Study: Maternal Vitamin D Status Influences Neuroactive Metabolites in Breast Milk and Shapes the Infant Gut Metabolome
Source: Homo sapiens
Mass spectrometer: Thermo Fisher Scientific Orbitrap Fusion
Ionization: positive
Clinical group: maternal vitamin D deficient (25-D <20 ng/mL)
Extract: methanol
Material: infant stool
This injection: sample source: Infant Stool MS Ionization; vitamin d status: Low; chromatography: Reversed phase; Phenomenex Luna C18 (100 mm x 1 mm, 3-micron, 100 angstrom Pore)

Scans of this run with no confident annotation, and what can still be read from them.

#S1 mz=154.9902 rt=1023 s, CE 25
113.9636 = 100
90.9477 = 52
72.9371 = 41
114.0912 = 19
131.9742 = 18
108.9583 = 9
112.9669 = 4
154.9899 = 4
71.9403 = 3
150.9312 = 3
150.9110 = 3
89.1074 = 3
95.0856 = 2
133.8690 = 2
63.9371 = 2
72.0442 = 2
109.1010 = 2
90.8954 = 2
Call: Reads as inorganic or metal-containing ion.

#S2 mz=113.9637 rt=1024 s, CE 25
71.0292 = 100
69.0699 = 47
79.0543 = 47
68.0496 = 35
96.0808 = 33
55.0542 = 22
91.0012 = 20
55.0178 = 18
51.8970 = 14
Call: Unassigned.

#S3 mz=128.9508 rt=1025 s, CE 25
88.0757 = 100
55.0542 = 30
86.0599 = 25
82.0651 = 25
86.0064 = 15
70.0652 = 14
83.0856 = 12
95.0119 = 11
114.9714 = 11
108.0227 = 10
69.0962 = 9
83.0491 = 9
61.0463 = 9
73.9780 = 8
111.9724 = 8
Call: No confident match or formula.

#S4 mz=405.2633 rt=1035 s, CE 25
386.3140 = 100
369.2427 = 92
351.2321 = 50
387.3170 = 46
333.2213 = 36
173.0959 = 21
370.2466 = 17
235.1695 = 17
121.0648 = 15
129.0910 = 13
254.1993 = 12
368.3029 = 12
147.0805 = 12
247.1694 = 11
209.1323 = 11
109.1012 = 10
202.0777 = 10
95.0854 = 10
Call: Ion formula C24H37O5+; adduct and structure open.
Assigned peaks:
369.2427 C24H33O3+ loss of 2 H2O
351.2321 C24H31O2+ loss of 3 H2O
333.2213 C24H29O+ loss of H8O4
247.1694 C16H23O2+
235.1695 C15H23O2+
209.1323 C16H17+
173.0959 C12H13O+
147.0805 C10H11O+
129.0910 C7H13O2+
121.0648 C8H9O+
109.1012 C8H13+
95.0854 C7H11+
Structure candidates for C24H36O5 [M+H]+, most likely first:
15% 2beta,3beta-Dihydroxy-6-oxo-5alpha-chol-7-en-24-oic acid, CC(CCC(=O)O)C1CCC2C3=CC(=O)C4CC(O)C(O)CC4(C)C3CCC21C
4% 6beta,12alpha-Dihydroxy-3-oxochol-4-en-24-oic Acid, CC(CCC(=O)O)C1CCC2C3CC(O)C4=CC(=O)CCC4(C)C3CC(O)C12C
3% 7alpha,12alpha-dihydroxy-3-oxochol-4-en-24-oate, CC(CCC(=O)O)C1CCC2C3C(O)CC4=CC(=O)CCC4(C)C3CC(O)C12C
78% other

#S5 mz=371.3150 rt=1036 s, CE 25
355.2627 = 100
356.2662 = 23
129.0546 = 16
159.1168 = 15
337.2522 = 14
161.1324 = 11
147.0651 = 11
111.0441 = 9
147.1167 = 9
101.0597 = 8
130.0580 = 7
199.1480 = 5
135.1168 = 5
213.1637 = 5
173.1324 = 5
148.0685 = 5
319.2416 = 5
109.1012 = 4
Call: C22H43O4+; most likely C22H42O4 as [M+H]+. No structure assigned. Some main peaks are unassigned, so the spectrum may be mixed.

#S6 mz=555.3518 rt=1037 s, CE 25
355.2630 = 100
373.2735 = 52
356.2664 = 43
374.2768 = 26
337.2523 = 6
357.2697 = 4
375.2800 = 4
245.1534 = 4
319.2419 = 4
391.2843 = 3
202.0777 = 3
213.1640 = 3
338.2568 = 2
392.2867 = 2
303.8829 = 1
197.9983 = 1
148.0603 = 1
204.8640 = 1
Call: C30H51O9+; most likely C30H50O9 as [M+H]+. No structure assigned. Some main peaks are unassigned, so the spectrum may be mixed.

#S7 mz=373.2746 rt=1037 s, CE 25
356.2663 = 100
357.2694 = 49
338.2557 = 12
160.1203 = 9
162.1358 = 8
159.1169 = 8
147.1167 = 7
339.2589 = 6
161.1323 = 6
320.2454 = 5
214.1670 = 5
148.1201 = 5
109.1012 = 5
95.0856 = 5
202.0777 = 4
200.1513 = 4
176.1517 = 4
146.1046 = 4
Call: Tentative composition C24H37O3+. This ion alone may not settle the call. Some main peaks are unassigned, so the spectrum may be mixed.

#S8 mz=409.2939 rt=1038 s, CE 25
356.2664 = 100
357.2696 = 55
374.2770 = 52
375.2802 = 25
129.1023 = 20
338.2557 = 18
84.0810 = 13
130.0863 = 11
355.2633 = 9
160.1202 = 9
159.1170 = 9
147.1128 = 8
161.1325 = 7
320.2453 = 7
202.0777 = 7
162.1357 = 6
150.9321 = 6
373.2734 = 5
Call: Low-mass fragments fit 161.1325 C12H17+, 159.1170 C12H15+, 147.1128 C6H15N2O2+, 130.0863 C6H12NO2+, 129.1023 C6H13N2O+, 84.0810 C5H10N+.

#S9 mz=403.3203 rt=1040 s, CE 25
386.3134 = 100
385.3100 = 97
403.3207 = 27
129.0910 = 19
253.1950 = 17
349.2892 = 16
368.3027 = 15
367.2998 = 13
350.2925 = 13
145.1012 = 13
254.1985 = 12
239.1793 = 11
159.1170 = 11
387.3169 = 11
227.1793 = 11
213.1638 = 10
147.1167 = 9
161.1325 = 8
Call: Ion formula C26H43O3+; adduct and structure open.
Assigned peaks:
403.3207 C26H43O3+ (precursor)
385.3100 C26H41O2+ loss of H2O
367.2998 C26H39O+ loss of 2 H2O
349.2892 C26H37+ loss of 3 H2O
227.1793 C17H23+
213.1638 C16H21+
161.1325 C12H17+
159.1170 C12H15+
147.1167 C11H15+
145.1012 C11H13+
129.0910 C7H13O2+

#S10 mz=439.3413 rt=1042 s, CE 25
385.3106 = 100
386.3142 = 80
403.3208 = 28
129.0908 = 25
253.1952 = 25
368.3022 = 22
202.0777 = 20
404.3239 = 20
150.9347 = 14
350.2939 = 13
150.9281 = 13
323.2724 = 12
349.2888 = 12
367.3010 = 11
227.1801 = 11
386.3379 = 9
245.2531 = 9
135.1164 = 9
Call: C26H47O5+; most likely C26H46O5 as [M+H]+. No structure assigned.

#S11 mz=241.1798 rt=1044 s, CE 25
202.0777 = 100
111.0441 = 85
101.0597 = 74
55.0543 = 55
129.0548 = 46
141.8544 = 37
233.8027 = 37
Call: Ion formula C14H25O3+; adduct and structure open.
Assigned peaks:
129.0548 C6H9O3+
111.0441 C6H7O2+
101.0597 C5H9O2+
55.0543 C4H7+

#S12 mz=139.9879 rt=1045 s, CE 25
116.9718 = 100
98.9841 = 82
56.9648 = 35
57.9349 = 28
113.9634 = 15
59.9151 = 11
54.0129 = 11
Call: Reads as inorganic or metal-containing ion.

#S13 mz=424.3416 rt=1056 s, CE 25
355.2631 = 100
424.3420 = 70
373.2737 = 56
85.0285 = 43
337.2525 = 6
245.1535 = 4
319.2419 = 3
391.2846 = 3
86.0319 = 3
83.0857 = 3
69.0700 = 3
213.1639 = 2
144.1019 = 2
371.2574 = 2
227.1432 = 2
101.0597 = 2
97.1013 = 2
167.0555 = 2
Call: Tentative composition C25H46NO4+. Some main peaks are unassigned, so the spectrum may be mixed.

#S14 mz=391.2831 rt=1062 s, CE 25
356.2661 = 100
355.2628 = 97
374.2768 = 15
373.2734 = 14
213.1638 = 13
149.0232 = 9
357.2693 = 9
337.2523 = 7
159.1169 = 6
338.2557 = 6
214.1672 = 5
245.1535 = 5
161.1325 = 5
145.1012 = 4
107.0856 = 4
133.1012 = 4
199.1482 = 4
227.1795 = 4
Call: Ion formula C24H39O4+; adduct and structure open.
Assigned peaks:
373.2734 C24H37O3+ loss of H2O
355.2628 C24H35O2+ loss of 2 H2O
337.2523 C24H33O+ loss of 3 H2O
245.1535 C16H21O2+
213.1638 C16H21+
161.1325 C12H17+
159.1169 C12H15+
149.0232 C8H5O3+
145.1012 C11H13+

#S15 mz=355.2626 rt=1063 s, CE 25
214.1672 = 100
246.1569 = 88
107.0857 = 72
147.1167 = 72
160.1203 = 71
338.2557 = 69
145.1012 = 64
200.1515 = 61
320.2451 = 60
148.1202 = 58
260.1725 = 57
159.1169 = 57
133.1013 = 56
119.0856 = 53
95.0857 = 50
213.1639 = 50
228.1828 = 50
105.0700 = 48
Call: Tentative composition C24H35O2+. Some main peaks are unassigned, so the spectrum may be mixed.

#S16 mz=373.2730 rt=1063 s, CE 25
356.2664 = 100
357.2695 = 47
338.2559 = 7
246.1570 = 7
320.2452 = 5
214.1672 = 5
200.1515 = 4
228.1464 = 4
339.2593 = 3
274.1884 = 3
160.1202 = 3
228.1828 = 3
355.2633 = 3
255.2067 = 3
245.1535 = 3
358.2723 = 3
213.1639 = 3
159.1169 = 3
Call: Ion formula C24H37O3+; adduct and structure open. Some main peaks are unassigned, so the spectrum may be mixed.

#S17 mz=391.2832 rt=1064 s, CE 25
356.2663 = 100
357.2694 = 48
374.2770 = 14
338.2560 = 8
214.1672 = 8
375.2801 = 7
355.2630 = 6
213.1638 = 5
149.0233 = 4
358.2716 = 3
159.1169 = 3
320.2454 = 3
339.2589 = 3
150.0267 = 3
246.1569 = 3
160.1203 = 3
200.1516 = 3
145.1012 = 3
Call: Tentative composition C24H39O4+. Some main peaks are unassigned, so the spectrum may be mixed.

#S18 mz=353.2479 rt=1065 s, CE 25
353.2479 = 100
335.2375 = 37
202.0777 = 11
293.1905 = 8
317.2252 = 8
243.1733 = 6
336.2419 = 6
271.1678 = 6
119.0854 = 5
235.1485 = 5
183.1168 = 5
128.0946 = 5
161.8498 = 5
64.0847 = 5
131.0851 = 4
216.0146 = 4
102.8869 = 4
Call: Tentative composition C24H33O2+.
Assigned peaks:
353.2479 C24H33O2+ (precursor)
335.2375 C24H31O+ loss of H2O
317.2252 C24H29+ loss of 2 H2O
293.1905 C21H25O+ loss of C3H8O
243.1733 C17H23O+
235.1485 C18H19+
183.1168 C14H15+
131.0851 C10H11+
119.0854 C9H11+
Structure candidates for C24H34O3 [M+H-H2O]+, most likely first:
30% 3-oxochola-4,6-dien-24-oate, CC(CCC(=O)O)C1CCC2C3C=CC4=CC(=O)CCC4(C)C3CCC12C
70% other

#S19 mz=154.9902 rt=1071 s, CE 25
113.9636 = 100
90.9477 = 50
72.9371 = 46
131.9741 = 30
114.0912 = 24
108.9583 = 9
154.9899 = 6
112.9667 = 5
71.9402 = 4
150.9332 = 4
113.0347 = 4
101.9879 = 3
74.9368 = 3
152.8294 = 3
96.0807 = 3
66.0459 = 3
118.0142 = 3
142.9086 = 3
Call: Reads as inorganic or metal-containing ion.

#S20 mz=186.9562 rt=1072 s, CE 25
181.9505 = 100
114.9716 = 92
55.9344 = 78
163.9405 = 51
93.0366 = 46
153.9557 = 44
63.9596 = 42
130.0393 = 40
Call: Reads as inorganic or metal-containing ion.

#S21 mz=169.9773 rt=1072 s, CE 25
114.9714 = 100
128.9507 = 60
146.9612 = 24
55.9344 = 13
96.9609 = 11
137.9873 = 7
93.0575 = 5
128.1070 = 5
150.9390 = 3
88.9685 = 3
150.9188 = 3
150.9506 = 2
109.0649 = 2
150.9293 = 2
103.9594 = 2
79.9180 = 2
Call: Reads as inorganic or metal-containing ion.

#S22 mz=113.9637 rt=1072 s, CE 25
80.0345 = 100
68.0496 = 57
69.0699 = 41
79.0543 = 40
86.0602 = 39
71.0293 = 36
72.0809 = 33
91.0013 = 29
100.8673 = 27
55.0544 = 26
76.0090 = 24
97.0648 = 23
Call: Unassigned.

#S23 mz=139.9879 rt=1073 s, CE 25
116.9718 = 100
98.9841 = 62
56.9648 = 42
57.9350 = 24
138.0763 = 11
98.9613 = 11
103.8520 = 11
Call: Reads as inorganic or metal-containing ion.

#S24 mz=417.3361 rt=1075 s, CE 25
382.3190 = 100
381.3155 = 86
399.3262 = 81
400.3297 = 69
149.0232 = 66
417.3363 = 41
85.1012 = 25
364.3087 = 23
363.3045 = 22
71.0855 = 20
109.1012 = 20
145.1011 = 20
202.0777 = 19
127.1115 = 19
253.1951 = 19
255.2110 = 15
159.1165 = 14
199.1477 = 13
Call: Ion formula C27H45O3+; adduct and structure open.
Assigned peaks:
417.3363 C27H45O3+ (precursor)
399.3262 C27H43O2+ loss of H2O
381.3155 C27H41O+ loss of 2 H2O
363.3045 C27H39+ loss of 3 H2O
255.2110 C19H27+
199.1477 C15H19+
159.1165 C12H15+
149.0232 C8H5O3+
145.1011 C11H13+
127.1115 C8H15O+
109.1012 C8H13+
85.1012 C6H13+
71.0855 C5H11+

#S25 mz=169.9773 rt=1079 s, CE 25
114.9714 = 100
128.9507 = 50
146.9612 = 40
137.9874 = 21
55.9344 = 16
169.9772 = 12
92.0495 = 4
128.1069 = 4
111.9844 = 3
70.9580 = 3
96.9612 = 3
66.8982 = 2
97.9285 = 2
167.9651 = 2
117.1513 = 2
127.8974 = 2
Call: Reads as inorganic or metal-containing ion.
